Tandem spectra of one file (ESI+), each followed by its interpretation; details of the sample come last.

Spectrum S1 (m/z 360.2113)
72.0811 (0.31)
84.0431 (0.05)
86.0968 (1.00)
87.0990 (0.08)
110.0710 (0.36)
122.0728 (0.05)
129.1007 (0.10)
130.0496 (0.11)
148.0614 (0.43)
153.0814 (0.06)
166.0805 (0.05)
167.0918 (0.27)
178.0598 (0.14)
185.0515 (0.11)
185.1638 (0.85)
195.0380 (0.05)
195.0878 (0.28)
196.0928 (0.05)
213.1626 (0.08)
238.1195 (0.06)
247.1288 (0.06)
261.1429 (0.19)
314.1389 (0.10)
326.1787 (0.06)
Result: Tentatively Leu-Val-Glu, CC(C)CC(N)C(=O)NC(C(=O)NC(CCC(=O)O)C(=O)O)C(C)C or a related isomer (C16H29N3O6, [M+H]+). (p = 0.51). It comes off at 0.7 min.
Peaks: m/z 72.0811 C4H10N+; m/z 86.0968 C5H12N+; m/z 110.0710 C5H8N3+; m/z 130.0496 C5H8NO3+; m/z 167.0918 C6H15O5+; m/z 185.1638 C10H21N2O+; m/z 195.0878 C10H13NO3+•; m/z 247.1288 C10H19N2O5+; m/z 261.1429 C11H21N2O5+ (loss of C5H9NO)
Chance of each structure for C16H29N3O6 [M+H]+: Leu-Val-Glu, CC(C)CC(N)C(=O)NC(C(=O)NC(CCC(=O)O)C(=O)O)C(C)C (7%); Ile-Val-Glu, CCC(C)C(N)C(=O)NC(C(=O)NC(CCC(=O)O)C(=O)O)C(C)C (6%); none of these (87%)

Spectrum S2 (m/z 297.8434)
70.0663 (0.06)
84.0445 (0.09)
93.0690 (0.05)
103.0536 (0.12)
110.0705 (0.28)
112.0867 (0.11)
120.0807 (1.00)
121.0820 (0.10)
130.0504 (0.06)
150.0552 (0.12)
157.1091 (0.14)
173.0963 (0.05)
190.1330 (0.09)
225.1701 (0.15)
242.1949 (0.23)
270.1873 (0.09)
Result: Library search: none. No formula scored well. By mass alone: 93.0690 C7H9+, 84.0445 C4H6NO+. It comes off at 2.8 min.

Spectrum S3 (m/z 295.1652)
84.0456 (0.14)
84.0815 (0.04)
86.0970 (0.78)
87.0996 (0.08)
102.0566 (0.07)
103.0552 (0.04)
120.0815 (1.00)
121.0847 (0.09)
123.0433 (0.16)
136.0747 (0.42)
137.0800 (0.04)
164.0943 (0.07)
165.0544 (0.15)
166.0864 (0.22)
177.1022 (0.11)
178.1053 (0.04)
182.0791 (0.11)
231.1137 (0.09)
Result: [M+H]+ of C15H22N2O4; probably H-Tyr-Leu-OH, CC(C)CC(NC(=O)C(N)Cc1ccc(O)cc1)C(=O)O or a near isomer. (p = 0.74). It comes off at 1.1 min.
Peaks: m/z 86.0970 C5H12N+; m/z 120.0815 C8H10N+; m/z 123.0433 C7H7O2+; m/z 136.0747 C8H10NO+; m/z 165.0544 C9H9O3+; m/z 166.0864 C9H12NO2+; m/z 177.1022 C10H13N2O+

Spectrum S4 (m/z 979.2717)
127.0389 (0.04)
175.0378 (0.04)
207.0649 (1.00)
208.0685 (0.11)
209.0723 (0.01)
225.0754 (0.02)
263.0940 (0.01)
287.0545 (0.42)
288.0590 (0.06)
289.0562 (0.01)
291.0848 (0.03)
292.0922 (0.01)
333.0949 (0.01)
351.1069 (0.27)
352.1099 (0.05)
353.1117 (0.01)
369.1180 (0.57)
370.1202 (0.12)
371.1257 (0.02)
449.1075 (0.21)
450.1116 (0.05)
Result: Tentatively COc1cc(C=CC(=O)OC2C(OC3C(Oc4c(-c5ccc(O)cc5)oc5cc(OC6OC(CO)C(O)C(O)C6O)cc(O)c5c4=O)OC(CO)C(O)C3O)OC(CO)C(O)C2O)cc(OC)c1O or a related isomer (C44H50O25, [M+H]+). Class: Flavonoids. (p = 0.53). It comes off at 3.3 min.
Peaks: m/z 127.0389 C6H7O3+; m/z 175.0378 C10H7O3+; m/z 207.0649 C11H11O4+; m/z 287.0545 C15H11O6+; m/z 351.1069 C17H19O8+; m/z 369.1180 C17H21O9+; m/z 449.1075 C21H21O11+
Chance of each structure for C44H50O25 [M+H]+: COc1cc(C=CC(=O)OC2C(OC3C(Oc4c(-c5ccc(O)cc5)oc5cc(OC6OC(CO)C(O)C(O)C6O)cc(O)c5c4=O)OC(CO)C(O)C3O)OC(CO)C(O)C2O)cc(OC)c1O (11%); COc1cc(C=CC(=O)OC2C(Oc3c(-c4ccc(O)cc4)oc4cc(OC5OC(CO)C(O)C(O)C5OC5OC(CO)C(O)C(O)C5O)cc(O)c4c3=O)OC(CO)C(O)C2O)cc(OC)c1O (10%); COc1cc(C=CC(=O)OCC2OC(OC3C(Oc4c(-c5ccc(O)cc5)oc5cc(OC6OC(CO)C(O)C(O)C6O)cc(O)c5c4=O)OC(CO)C(O)C3O)C(O)C(O)C2O)cc(OC)c1O (4%); none of these (75%)

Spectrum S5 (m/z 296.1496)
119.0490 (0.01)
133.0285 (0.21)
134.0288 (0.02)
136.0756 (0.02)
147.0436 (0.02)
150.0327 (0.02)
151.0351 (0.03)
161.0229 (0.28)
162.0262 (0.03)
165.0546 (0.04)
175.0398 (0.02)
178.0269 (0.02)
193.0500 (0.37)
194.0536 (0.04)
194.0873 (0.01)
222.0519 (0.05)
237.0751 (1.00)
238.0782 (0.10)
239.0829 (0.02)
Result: [M]+ of C15H22NO5; best candidate, uncertain: COc1cc(C=CC(=O)OCC[N+](C)(C)C)cc(O)c1O. (p = 0.68). It comes off at 1.6 min.
Peaks: m/z 133.0285 C8H5O2+; m/z 161.0229 C9H5O3+; m/z 165.0546 C9H9O3+; m/z 193.0500 C10H9O4+; m/z 237.0751 C12H13O5+ (loss of C3H9N)
Chance of each structure for C15H22NO5 [M]+: COc1cc(C=CC(=O)OCC[N+](C)(C)C)cc(O)c1O (68%); none of these (32%)

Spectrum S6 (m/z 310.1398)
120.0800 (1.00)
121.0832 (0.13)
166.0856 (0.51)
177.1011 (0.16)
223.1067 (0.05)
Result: [M+H]+ of C14H19N3O5; probably Ser-Gly-Phe, NC(CO)C(=O)NCC(=O)NC(Cc1ccccc1)C(=O)O or a near isomer. (p = 0.75). It comes off at 1.2 min.
Peaks: m/z 120.0800 C8H10N+; m/z 166.0856 C9H12NO2+; m/z 177.1011 C10H13N2O+; m/z 223.1067 C11H15N2O3+ (loss of C3H5NO2)
Chance of each structure for C14H19N3O5 [M+H]+: Ser-Gly-Phe, NC(CO)C(=O)NCC(=O)NC(Cc1ccccc1)C(=O)O (75%); none of these (25%)

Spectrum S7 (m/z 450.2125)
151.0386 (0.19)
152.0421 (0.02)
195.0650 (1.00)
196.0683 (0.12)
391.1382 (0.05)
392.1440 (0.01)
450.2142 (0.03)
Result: C23H32NO8+; most likely C23H32NO8 as [M]+. No structure assigned. Class: Benzene and substituted derivatives. (p = 0.85). It comes off at 2.6 min.
Peaks: m/z 151.0386 C8H7O3+; m/z 195.0650 C10H11O4+; m/z 391.1382 C20H23O8+ (loss of C3H9N); m/z 450.2142 C23H32NO8+ precursor
Chance of each structure for C23H32NO8 [M]+: COc1cc(C(O)C(CO)Oc2ccc(C(=O)OCC[N+](C)(C)C)cc2OC)ccc1O (in silico) (20%); none of these (80%)

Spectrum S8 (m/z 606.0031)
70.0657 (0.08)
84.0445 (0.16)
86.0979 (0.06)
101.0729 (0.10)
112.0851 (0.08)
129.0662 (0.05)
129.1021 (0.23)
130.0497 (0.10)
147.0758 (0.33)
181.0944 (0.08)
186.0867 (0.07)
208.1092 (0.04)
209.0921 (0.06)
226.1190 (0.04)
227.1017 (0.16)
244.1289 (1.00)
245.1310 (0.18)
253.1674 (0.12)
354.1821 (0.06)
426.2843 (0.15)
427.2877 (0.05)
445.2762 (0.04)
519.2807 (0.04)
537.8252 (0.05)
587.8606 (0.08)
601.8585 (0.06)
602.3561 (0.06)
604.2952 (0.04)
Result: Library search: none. No formula scored well. By mass alone: 147.0758 C5H11N2O3+, 130.0497 C5H8NO3+, 129.1021 C6H13N2O+, 84.0445 C4H6NO+, 70.0657 C4H8N+. Commonly read as 84.0445 (glutamate or glutamine fragment), though other structures fit. It comes off at 3.3 min.

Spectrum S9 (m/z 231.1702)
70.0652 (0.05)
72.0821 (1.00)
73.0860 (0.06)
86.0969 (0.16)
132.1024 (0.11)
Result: Composition C11H23N2O3+; not identified further. This scan alone may not settle the call. It comes off at 1.3 min.

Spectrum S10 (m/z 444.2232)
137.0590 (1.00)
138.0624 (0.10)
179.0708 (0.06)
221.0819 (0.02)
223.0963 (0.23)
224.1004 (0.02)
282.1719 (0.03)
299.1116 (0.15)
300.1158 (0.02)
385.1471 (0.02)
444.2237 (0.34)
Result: Ion formula probably C21H34NO9+. Another ion of the same compound would help confirm this. (p = 0.67). It comes off at 1.7 min.
Peaks: m/z 137.0590 C8H9O2+; m/z 179.0708 C10H11O3+; m/z 223.0963 C12H15O4+; m/z 299.1116 C14H19O7+; m/z 444.2237 C21H34NO9+ precursor

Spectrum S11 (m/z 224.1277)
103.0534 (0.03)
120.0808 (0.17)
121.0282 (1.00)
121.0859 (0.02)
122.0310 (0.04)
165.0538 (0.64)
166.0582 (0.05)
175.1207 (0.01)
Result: C12H18NO3+; most likely C12H18NO3 as [M]+. No structure assigned. (p = 0.75). It comes off at 0.7 min.
Peaks: m/z 120.0808 C8H10N+; m/z 121.0282 C7H5O2+; m/z 165.0538 C9H9O3+ (loss of C3H9N)
Chance of each structure for C12H18NO3 [M]+: 4-Hydroxybenzoylcholine, C[N+](C)(C)CCOC(=O)c1ccc(O)cc1 (30%); none of these (70%)

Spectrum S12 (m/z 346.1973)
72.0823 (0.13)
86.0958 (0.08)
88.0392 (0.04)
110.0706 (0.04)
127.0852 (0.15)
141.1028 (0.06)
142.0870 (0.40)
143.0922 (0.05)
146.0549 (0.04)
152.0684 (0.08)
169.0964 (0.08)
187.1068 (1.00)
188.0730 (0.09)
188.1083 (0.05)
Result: Tentatively Asp-Val-Leu, CC(C)CC(NC(=O)C(NC(=O)C(N)CC(=O)O)C(C)C)C(=O)O or a related isomer (C15H27N3O6, [M+H]+). (p = 0.51). It comes off at 3.0 min.
Peaks: m/z 86.0958 C5H12N+; m/z 88.0392 C3H6NO2+; m/z 141.1028 C7H13N2O+; m/z 142.0870 C7H12NO2+; m/z 169.0964 C8H13N2O2+; m/z 187.1068 C8H15N2O3+
Chance of each structure for C15H27N3O6 [M+H]+: Asp-Val-Leu, CC(C)CC(NC(=O)C(NC(=O)C(N)CC(=O)O)C(C)C)C(=O)O (18%); Asp-Val-Ile, CCC(C)C(NC(=O)C(NC(=O)C(N)CC(=O)O)C(C)C)C(=O)O (8%); none of these (74%)

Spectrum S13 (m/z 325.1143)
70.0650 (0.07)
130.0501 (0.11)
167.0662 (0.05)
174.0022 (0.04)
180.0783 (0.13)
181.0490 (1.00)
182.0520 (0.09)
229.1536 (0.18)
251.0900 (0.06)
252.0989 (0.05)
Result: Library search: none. Tentative formulas, best first: C13H17N4O6+ (80% of fragment height). By mass alone: 130.0501 C5H8NO3+, 70.0650 C4H8N+. It comes off at 2.1 min.

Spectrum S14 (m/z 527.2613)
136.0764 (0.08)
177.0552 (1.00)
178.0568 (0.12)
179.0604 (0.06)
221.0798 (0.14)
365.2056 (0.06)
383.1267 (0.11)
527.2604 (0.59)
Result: Ion formula probably C28H40NaO8+. (p = 0.68). It comes off at 2.9 min.
Peaks: m/z 177.0552 C10H9O3+; m/z 221.0798 C12H13O4+; m/z 527.2604 C28H40NaO8+ precursor

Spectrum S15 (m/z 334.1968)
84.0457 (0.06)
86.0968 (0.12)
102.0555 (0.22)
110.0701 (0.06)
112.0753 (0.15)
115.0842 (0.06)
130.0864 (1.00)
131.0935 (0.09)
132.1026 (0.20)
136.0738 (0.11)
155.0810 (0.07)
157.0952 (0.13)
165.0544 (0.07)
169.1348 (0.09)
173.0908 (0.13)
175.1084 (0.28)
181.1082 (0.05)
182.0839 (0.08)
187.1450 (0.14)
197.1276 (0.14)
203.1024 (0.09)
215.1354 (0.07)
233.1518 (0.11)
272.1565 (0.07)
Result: C14H28N3O6+; most likely C14H27N3O6 as [M+H]+. No structure assigned. This scan alone may not settle the call. (p = 0.92). It comes off at 1.2 min.
Peaks: m/z 86.0968 C5H12N+; m/z 102.0555 C4H8NO2+; m/z 112.0753 C6H10NO+; m/z 130.0864 C6H12NO2+; m/z 132.1026 C6H14NO2+; m/z 155.0810 C7H11N2O2+; m/z 165.0544 C9H9O3+; m/z 175.1084 C7H15N2O3+; m/z 197.1276 C10H17N2O2+; m/z 203.1024 C8H15N2O4+; m/z 233.1518 C13H19N3O+•

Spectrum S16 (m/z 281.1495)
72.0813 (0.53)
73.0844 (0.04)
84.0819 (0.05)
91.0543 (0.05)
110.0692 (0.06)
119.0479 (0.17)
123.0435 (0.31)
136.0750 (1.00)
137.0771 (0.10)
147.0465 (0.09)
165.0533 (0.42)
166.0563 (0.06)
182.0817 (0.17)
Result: C14H21N2O4+; most likely C14H20N2O4 as [M+H]+. No structure assigned. (p = 0.99). It comes off at 0.6 min.
Peaks: m/z 72.0813 C4H10N+; m/z 91.0543 C7H7+; m/z 123.0435 C7H7O2+; m/z 136.0750 C8H10NO+; m/z 182.0817 C9H12NO3+ (loss of C5H9NO)
Chance of each structure for C14H20N2O4 [M+H]+: Val-Tyr, CC(C)C(N)C(=O)NC(Cc1ccc(O)cc1)C(=O)O (30%); CCCC(N)C(=O)NC(Cc1ccc(O)cc1)C(=O)O (4%); none of these (66%)

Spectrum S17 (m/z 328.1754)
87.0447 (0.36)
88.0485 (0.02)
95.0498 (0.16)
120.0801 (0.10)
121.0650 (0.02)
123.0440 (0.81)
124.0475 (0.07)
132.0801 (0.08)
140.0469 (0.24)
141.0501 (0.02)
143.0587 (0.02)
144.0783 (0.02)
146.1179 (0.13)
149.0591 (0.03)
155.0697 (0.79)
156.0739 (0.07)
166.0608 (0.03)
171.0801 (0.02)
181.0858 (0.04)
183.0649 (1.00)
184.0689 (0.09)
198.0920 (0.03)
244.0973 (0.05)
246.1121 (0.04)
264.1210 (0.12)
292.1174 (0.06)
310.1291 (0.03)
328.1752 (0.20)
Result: Ion formula probably C16H26NO6+. (p = 0.59). It comes off at 0.6 min.
Peaks: m/z 87.0447 C4H7O2+; m/z 95.0498 C6H7O+; m/z 120.0801 C8H10N+; m/z 123.0440 C7H7O2+; m/z 132.0801 C9H10N+; m/z 140.0469 C7H8O3+•; m/z 146.1179 C7H16NO2+; m/z 155.0697 C8H11O3+; m/z 183.0649 C9H11O4+; m/z 244.0973 C14H14NO3+ (loss of C2H12O3); m/z 246.1121 C14H16NO3+ (loss of C2H10O3); m/z 328.1752 C16H26NO6+ precursor

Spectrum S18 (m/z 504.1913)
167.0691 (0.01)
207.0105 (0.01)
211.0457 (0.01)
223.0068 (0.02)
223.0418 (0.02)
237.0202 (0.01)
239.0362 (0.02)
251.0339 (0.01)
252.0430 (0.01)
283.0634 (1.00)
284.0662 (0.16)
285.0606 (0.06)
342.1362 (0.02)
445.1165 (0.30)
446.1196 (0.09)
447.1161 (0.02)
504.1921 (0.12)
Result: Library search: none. No formula scored well. Mass differences fit C3H9N to 445.1165. It comes off at 2.9 min.

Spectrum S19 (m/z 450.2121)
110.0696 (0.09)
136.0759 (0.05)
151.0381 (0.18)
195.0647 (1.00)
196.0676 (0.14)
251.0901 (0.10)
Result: C23H32NO8+; most likely C23H32NO8 as [M]+. No structure assigned. (p = 0.84). It comes off at 3.2 min.
Peaks: m/z 136.0759 C8H10NO+; m/z 151.0381 C8H7O3+; m/z 195.0647 C10H11O4+; m/z 251.0901 C13H15O5+
Chance of each structure for C23H32NO8 [M]+: COc1cc(C(O)C(CO)Oc2ccc(C(=O)OCC[N+](C)(C)C)cc2OC)ccc1O (in silico) (20%); none of these (80%)

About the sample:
Source given for the study: food metagenome
Acquired on: maXis
Run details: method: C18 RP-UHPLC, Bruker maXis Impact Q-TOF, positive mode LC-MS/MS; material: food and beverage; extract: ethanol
Title: Global Foodomics dataset 3500
Keywords: food
Accession: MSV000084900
